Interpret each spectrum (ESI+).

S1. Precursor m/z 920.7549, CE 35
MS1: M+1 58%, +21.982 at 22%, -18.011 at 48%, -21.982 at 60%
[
93.070=15 C7H9+
95.085=26 C7H11+
97.065=10 C6H9O+
107.085=14 C8H11+
109.101=19 C8H13+
121.101=18
133.101=11
135.117=13
273.185=20 C18H25O2+
275.201=15 C18H27O2+
291.196=24 C18H27O3+
313.274=13 C19H37O3+
339.290=14 C21H39O3+
505.389=12 C31H53O5+
531.406=19 C33H55O5+
551.506=12 C38H65NO+•
575.504=49 C37H67O4+
577.520=100 C37H69O4+
585.453=17
587.467=13 C37H63O5+
603.463=27 C37H63O6+
611.469=11
613.484=12
621.473=15 C37H65O7+
629.479=36
647.489=17 C39H67O7+
867.711=21
885.715=18 C55H97O8+ loss of H2O + NH3
]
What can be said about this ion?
Ion C55H102NO9+, likely [M+NH4]+ of C55H98O9; structure open. Likely class: Glycerolipids. It comes off at 9.3 min.

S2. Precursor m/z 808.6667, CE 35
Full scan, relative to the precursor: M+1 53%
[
95.086=5 C7H11+
97.101=8 C7H13+
107.086=4 C8H11+
109.101=4
121.101=4
125.096=10 C8H13O+
135.117=3
189.112=11 C9H17O4+
227.128=47 C12H19O4+
253.144=5 C14H21O4+
265.253=4 C18H33O+
339.290=3
417.339=2
491.375=19 C30H51O5+
507.369=3
509.385=100 C30H53O6+
517.390=2
535.400=7 C32H55O6+
577.520=2
603.536=33 C39H71O4+
773.630=42 C48H85O7+ loss of H2O + NH3
]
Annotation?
Ion formula probably C48H90NO8+. It comes off at 9.3 min.

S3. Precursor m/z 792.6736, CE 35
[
93.070=12 C7H9+
95.085=35 C7H11+
97.101=18 C7H13+
107.086=10 C8H11+
109.101=29 C8H13+
119.085=11 C9H11+
121.101=18
135.117=18
137.096=22 C9H13O+
213.112=17 C11H17O4+
239.128=48 C13H19O4+
265.253=10 C18H33O+
339.290=36 C21H39O3+
453.359=11 C27H49O5+
493.353=14 C29H49O6+
493.390=20 C30H53O5+
494.394=28
495.369=78 C29H51O6+
495.404=64 C30H55O5+
497.385=10 C29H53O6+
503.375=32
521.385=100 C31H53O6+
551.506=10 C35H67O4+
575.503=17 C37H67O4+
577.520=62 C37H69O4+
603.536=38 C39H71O4+
605.545=31
759.617=63
]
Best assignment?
Ion formula probably C48H90NO7+. The spectrum may be mixed. It comes off at 9.3 min.

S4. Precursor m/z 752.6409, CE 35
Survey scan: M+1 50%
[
93.070=2
95.085=30 C7H11+
97.101=3
109.101=6 C8H13+
121.101=3
123.117=2
135.117=3
141.091=3
159.101=5 C8H15O3+
239.237=2
265.253=4
313.274=3
451.343=2
453.359=84 C27H49O5+
465.359=3
479.374=100 C29H51O5+
481.389=3
493.390=4 C30H53O5+
549.489=3
551.505=4
563.505=6 C36H67O4+
577.520=60 C37H69O4+
]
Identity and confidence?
Ion formula probably C45H86NO7+. It comes off at 9.3 min.

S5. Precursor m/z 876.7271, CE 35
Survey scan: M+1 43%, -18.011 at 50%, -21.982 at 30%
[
93.070=25 C7H9+
95.085=57 C7H11+
107.086=25 C8H11+
109.101=44 C8H13+
121.101=35
133.086=47
177.112=22
275.201=59 C18H27O2+
277.217=29 C18H29O2+
282.207=29 C16H28NO3+
293.211=22 C18H29O3+
339.291=30 C21H39O3+
545.456=29 C35H61O4+
547.473=75 C35H63O4+
549.488=100 C35H65O4+
559.437=50 C35H59O5+
563.469=28 C35H63O5+
575.504=47 C37H67O4+
577.446=36 C35H61O6+
577.521=25 C37H69O4+
585.451=44
587.467=44 C37H63O5+
591.499=25 C37H67O5+
603.463=56 C37H63O6+
613.485=22
615.497=29 C39H67O5+
825.693=27
841.691=25 C53H93O7+ loss of H2O + NH3
]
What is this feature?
Ion formula probably C53H98NO8+. Likely class: Glycerolipids. It comes off at 9.3 min.

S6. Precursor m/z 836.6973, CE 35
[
89.060=88
95.086=34 C7H11+
97.101=25 C7H13+
109.101=17 C8H13+
117.091=22 C6H13O2+
121.101=17
131.070=17 C6H11O3+
133.086=100
177.112=35
221.139=22
253.143=31 C14H21O4+
277.218=23
299.371=18
382.805=18
484.853=17
507.442=31 C32H59O4+
509.384=23 C30H53O6+
519.399=25
522.889=19
535.401=25 C32H55O6+
536.404=60
537.410=78
554.351=17
573.490=18 C37H65O4+
604.538=21
605.543=35
655.363=18
801.652=74
]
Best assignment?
Ion formula probably C50H94NO8+. The spectrum may be mixed. It comes off at 9.3 min.

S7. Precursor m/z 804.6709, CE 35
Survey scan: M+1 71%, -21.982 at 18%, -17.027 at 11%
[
93.070=33 C7H9+
95.085=88 C7H11+
109.101=38 C8H13+
121.101=43
225.112=33 C12H17O4+
227.128=70 C12H19O4+
261.222=34 C18H29O+
339.290=49 C21H39O3+
489.395=64 C31H53O4+
493.428=82
505.351=45 C30H49O6+
505.388=89 C31H53O5+
507.366=39
507.403=94 C31H55O5+
509.385=59 C30H53O6+
532.407=49
533.418=89 C33H57O5+
550.490=36
551.496=58
573.485=38
575.507=33
577.517=100 C37H69O4+
589.478=51
601.521=36 C39H69O4+
603.535=44 C39H71O4+
753.642=33
771.620=83
771.646=80
]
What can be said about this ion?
Ion formula probably C49H90NO7+. A better scan would help confirm this. It comes off at 9.3 min.

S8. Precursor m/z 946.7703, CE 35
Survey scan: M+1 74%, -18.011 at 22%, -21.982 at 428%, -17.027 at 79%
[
95.086=26 C7H11+
105.070=12 C8H9+
107.086=12 C8H11+
109.101=19 C8H13+
121.101=16
135.117=17
273.185=19 C18H25O2+
289.180=18 C18H25O3+
291.196=19 C18H27O3+
299.201=13 C20H27O2+
317.212=21 C20H29O3+
339.291=27 C21H39O3+
531.405=33
533.419=15
577.520=100 C37H69O4+
601.520=17 C39H69O4+
603.535=99 C39H71O4+
611.467=25
613.483=19 C37H66NaO5+
627.465=16
629.478=58
645.473=17
647.488=42 C37H68NaO7+
655.493=30
673.504=36 C39H70NaO7+
858.649=16
893.723=22
911.732=20
]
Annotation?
Ion formula probably C55H105NNaO9+. Another ion of the same compound would help confirm this. It comes off at 9.3 min.

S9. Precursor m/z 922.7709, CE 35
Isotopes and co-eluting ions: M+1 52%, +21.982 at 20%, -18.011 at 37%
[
95.085=22 C7H11+
107.086=8 C8H11+
109.101=17 C8H13+
121.101=8
125.096=13 C8H13O+
135.117=8
259.206=11 C18H27O+
275.201=31 C18H27O2+
279.232=9 C18H31O2+
293.212=17 C18H29O3+
313.275=11 C19H37O3+
339.291=10 C21H39O3+
467.374=10 C28H51O5+
493.389=20 C30H53O5+
549.415=8 C33H57O6+
575.504=38 C37H67O4+
577.520=100 C37H69O4+
587.467=15
589.482=10 C37H65O5+
591.498=42 C37H67O5+
597.487=8
605.478=23 C37H65O6+
613.483=22
615.499=33
631.494=52
649.505=8 C39H69O7+
853.729=12
869.723=14 C55H97O7+ loss of 2 H2O + NH3
]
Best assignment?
Ion formula probably C55H104NO9+. It comes off at 9.3 min.

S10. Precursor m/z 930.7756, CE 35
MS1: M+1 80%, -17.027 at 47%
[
95.085=26 C7H11+
107.085=9 C8H11+
109.101=24 C8H13+
121.101=12
135.117=14
149.132=9 C11H17+
251.236=10 C17H31O+
261.222=9 C18H29O+
277.217=34 C18H29O2+
279.232=20 C18H31O2+
339.290=15 C21H39O3+
353.230=38
354.234=21 C27H30+•
489.358=27 C30H49O5+
599.505=9 C39H67O4+
601.519=74 C39H69O4+
603.536=12 C39H71O4+
613.483=84 C39H65O5+
615.499=67 C39H67O5+
617.514=100 C39H69O5+
631.494=68 C39H67O6+
647.488=14 C39H67O7+
648.489=23
673.502=16 C41H69O7+
674.505=33
771.614=83 C48H83O7+
877.727=17 C57H97O6+ loss of 2 H2O + NH3
895.737=11 C57H99O7+ loss of H2O + NH3
]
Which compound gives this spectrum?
Ion formula probably C57H104NO8+. It comes off at 9.3 min.

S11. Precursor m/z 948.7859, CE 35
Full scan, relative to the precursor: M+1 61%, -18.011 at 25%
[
95.085=23 C7H11+
107.086=10 C8H11+
109.101=17 C8H13+
121.101=18
125.096=10 C8H13O+
135.117=9
149.132=10 C11H17+
265.253=10 C18H33O+
275.201=30 C18H27O2+
277.217=17 C18H29O2+
293.212=24 C18H29O3+
339.290=24 C21H39O3+
493.390=26 C30H53O5+
531.405=20 C33H55O5+
549.415=18 C33H57O6+
577.519=23 C37H69O4+
601.520=22 C39H69O4+
603.536=100 C39H71O4+
605.545=11
613.484=44
615.498=31 C39H67O5+
617.516=21 C39H69O5+
619.531=10 C39H71O5+
629.476=11
631.494=76 C39H67O6+
879.742=13
895.740=12 C57H99O7+ loss of 2 H2O + NH3
913.749=11 C57H101O8+ loss of H2O + NH3
]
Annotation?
Ion formula probably C57H106NO9+. It comes off at 9.3 min.

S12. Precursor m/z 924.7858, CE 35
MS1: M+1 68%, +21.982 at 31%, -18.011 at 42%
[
95.085=9 C7H11+
97.101=4
107.085=3
109.101=11 C8H13+
121.101=5
135.116=5
239.236=3
265.253=4
277.216=11 C18H29O2+
313.274=6 C19H37O3+
339.290=5 C21H39O3+
351.253=3
465.358=3
467.374=23 C28H51O5+
491.374=11 C30H51O5+
493.390=69 C30H53O5+
507.405=11 C31H55O5+
533.421=30
577.519=100 C37H69O4+
578.523=3
589.483=19
593.514=3
607.494=7 C37H67O6+
615.498=35
633.508=15
747.614=21
853.728=3
871.739=9 C55H99O7+ loss of 2 H2O + NH3
]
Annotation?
Ion formula probably C55H106NO9+. It comes off at 9.3 min.

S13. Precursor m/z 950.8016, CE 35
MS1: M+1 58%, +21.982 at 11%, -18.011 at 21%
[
95.085=14 C7H11+
97.101=7 C7H13+
107.085=5 C8H11+
109.101=18 C8H13+
119.086=3
121.101=9
123.117=3
125.096=3
135.117=11
149.133=6 C11H17+
151.112=3
247.242=5 C18H31+
265.253=12 C18H33O+
277.217=16 C18H29O2+
295.226=4
339.290=17 C21H39O3+
351.253=4
435.347=3
491.375=13
493.390=96 C30H53O5+
533.421=53 C33H57O5+
577.520=5 C37H69O4+
603.536=100 C39H71O4+
605.540=4
615.499=59
633.509=26 C39H69O6+
773.630=23
897.755=12 C57H101O7+ loss of 2 H2O + NH3
]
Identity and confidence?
Ion formula probably C57H108NO9+. It comes off at 9.3 min.

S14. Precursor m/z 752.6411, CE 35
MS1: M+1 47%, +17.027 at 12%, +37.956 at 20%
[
93.070=2
95.085=29 C7H11+
97.101=3
109.101=4 C8H13+
121.101=5
123.117=2
135.117=3
141.091=3
159.102=6 C8H15O3+
239.237=3
265.253=5 C18H33O+
453.359=79 C27H49O5+
479.374=100 C29H51O5+
551.505=2
577.520=60 C37H69O4+
591.536=2
]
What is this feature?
Ion formula probably C45H86NO7+. It comes off at 9.3 min.

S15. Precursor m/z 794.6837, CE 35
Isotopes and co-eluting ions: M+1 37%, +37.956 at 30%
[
95.085=18 C7H11+
97.101=6 C7H13+
107.086=6 C8H11+
109.101=17 C8H13+
121.101=13
135.117=10
170.118=9 C9H16NO2+
239.128=12 C13H19O4+
265.253=7 C18H33O+
313.275=7
339.290=39 C21H39O3+
421.371=6
493.390=27 C30H53O5+
494.393=41
495.402=100 C30H55O5+
503.373=6
509.407=6
519.404=8
520.408=31
521.380=12
521.413=24
551.506=6
577.520=18 C37H69O4+
578.523=11
579.527=20
603.536=19 C39H71O4+
605.546=23
759.647=35 C48H87O6+ loss of H2O + NH3
]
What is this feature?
Ion formula probably C48H92NO7+. It comes off at 9.3 min.

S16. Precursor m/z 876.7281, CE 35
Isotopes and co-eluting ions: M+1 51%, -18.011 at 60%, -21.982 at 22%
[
93.070=24 C7H9+
95.085=53 C7H11+
107.085=32 C8H11+
109.101=33 C8H13+
121.101=37
133.086=68
135.117=25
177.112=33
275.201=41 C18H27O2+
282.207=39 C16H28NO3+
545.457=71 C35H61O4+
547.473=56 C35H63O4+
549.488=100 C35H65O4+
559.437=49 C35H59O5+
561.451=36 C35H61O5+
571.472=31 C37H63O4+
573.489=47 C37H65O4+
575.504=49 C37H67O4+
577.446=35 C35H61O6+
577.519=36 C37H69O4+
585.453=36
587.468=58 C37H63O5+
603.462=71 C37H63O6+
605.478=33 C37H65O6+
615.499=28 C39H67O5+
620.489=24 C37H66NO6+
825.697=26
841.691=24 C53H93O7+ loss of H2O + NH3
]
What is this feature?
Ion formula probably C53H98NO8+. Likely class: Glycerolipids. It comes off at 9.3 min.

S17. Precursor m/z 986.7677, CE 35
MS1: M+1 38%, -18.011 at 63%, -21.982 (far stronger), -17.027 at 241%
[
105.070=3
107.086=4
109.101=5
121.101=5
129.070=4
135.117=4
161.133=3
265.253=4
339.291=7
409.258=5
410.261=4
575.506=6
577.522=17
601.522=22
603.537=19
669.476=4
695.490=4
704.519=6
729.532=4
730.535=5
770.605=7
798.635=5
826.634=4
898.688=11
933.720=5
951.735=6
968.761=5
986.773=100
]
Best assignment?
Small ions: 161.133 C12H17+, 129.070 C10H9+, 109.101 C8H13+, 107.086 C8H11+, 105.070 C8H9+. Formula: undetermined. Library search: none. It comes off at 9.3 min.

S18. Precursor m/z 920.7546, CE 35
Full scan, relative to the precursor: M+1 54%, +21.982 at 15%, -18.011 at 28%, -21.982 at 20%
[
93.070=12 C7H9+
95.085=23 C7H11+
97.101=12 C7H13+
109.101=15 C8H13+
121.101=13
133.086=9
133.101=9
147.117=9 C11H15+
273.185=15 C18H25O2+
275.201=42 C18H27O2+
291.196=31 C18H27O3+
313.274=23 C19H37O3+
339.290=19 C21H39O3+
491.373=11 C30H51O5+
505.390=10 C31H53O5+
531.407=10 C33H55O5+
575.504=50 C37H67O4+
577.520=100 C37H69O4+
587.469=32 C37H63O5+
603.462=20 C37H63O6+
613.483=33
615.500=10 C39H67O5+
621.472=18 C37H65O7+
629.478=29
647.489=26 C39H67O7+
745.599=13 C46H81O7+
867.706=12 C55H95O7+ loss of 2 H2O + NH3
885.715=9 C55H97O8+ loss of H2O + NH3
]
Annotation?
Ion C55H102NO9+, likely [M+NH4]+ of C55H98O9; structure open. Likely class: Glycerolipids. It comes off at 9.3 min.

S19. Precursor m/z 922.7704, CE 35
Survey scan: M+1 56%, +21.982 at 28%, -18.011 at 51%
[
95.085=24 C7H11+
97.101=10 C7H13+
109.101=18 C8H13+
119.086=8 C9H11+
121.101=10
125.096=9 C8H13O+
135.117=9
159.117=8 C12H15+
161.133=7 C12H17+
259.206=8 C18H27O+
275.201=26 C18H27O2+
277.216=9 C18H29O2+
293.212=14 C18H29O3+
313.275=15 C19H37O3+
339.291=15 C21H39O3+
467.375=7
493.390=27 C30H53O5+
575.504=15 C37H67O4+
577.520=100 C37H69O4+
587.468=17
589.484=11 C37H65O5+
591.499=22 C37H67O5+
605.478=20 C37H65O6+
613.483=17
615.499=21
631.495=43
853.726=10
869.724=10 C55H97O7+ loss of 2 H2O + NH3
]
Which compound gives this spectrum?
Ion C55H104NO9+, likely [M+NH4]+ of C55H100O9; structure open. Likely class: Glycerolipids. It comes off at 9.3 min.

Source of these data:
Source: Homo sapiens
MS platform: Obitrap ID-X Tribrid
Sample metadata: clinical group: deceased body donor; decomposition stage: Fresh; material: tibial bone; method: reversed-phase C18, positive ESI, lipidomics; time: 2-10 days (fresh, pre-placement)
Title: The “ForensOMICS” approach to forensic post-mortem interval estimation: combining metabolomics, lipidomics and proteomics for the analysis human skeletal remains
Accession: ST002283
